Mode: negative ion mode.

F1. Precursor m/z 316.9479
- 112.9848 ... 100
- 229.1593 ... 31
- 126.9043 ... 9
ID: Reads as inorganic or metal-containing ion. A better scan would help confirm this. CE 30.

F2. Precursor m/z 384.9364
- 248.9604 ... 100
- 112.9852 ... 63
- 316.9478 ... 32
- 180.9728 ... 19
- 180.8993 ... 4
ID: Reads as inorganic or metal-containing ion. CE 10.

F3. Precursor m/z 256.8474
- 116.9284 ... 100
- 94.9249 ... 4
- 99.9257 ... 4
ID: Reads as inorganic or metal-containing ion. A better scan would help confirm this. CE 40.

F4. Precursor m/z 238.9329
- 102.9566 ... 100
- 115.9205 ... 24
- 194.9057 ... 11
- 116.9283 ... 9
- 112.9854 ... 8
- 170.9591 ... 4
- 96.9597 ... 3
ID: Reads as inorganic or metal-containing ion. CE 30.

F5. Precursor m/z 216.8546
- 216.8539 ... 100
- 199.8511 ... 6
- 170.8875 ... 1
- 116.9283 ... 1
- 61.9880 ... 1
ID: Reads as inorganic or metal-containing ion. A better scan would help confirm this. CE 10.

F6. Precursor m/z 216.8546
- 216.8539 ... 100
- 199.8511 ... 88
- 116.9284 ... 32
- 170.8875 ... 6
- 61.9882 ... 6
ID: Reads as inorganic or metal-containing ion. CE 20.

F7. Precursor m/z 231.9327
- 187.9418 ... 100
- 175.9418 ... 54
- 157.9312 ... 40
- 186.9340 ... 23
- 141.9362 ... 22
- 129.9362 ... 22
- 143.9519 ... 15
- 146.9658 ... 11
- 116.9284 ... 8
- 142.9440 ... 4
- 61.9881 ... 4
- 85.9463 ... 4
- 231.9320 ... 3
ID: Reads as inorganic or metal-containing ion. CE 15.

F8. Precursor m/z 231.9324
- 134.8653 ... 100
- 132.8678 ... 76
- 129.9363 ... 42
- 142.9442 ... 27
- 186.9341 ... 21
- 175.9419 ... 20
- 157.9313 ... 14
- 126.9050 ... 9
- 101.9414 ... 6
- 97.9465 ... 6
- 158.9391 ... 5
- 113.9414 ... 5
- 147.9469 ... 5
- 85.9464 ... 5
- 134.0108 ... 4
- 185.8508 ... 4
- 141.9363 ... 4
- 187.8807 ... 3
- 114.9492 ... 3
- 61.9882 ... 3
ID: Reads as inorganic or metal-containing ion. CE 25.

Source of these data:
Species named by the depositors: Homo sapiens
Dataset: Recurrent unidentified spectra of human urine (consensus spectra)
